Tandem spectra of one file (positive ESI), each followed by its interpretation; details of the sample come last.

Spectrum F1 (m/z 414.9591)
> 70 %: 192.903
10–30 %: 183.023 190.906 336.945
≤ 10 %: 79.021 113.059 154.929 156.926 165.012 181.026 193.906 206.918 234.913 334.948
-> Likely inorganic or metal-containing ion. Elutes at 5.7 min.

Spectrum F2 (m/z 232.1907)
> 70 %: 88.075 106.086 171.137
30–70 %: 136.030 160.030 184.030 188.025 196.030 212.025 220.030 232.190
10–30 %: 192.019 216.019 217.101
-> Ion C12H26NO3+, likely [M+H]+ of C12H25NO3; structure open. Elutes at 5.7 min.

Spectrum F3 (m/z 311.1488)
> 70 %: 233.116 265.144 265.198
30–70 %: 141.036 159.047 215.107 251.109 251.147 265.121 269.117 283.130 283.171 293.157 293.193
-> Best ion formula, uncertain: C16H23O6+. Elutes at 5.8 min.

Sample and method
Source given for the study: environmental samples
Instrument: LTQ Orbitrap Elite
Sample metadata: extract: PPL solid-phase extraction; material: seawater or river water; method: LC-MS/MS positive mode, LTQ Orbitrap Elite; site: Border Field; latitude and longitude as deposited: 32.54 N, 117.13 W; setting: surf zone
Data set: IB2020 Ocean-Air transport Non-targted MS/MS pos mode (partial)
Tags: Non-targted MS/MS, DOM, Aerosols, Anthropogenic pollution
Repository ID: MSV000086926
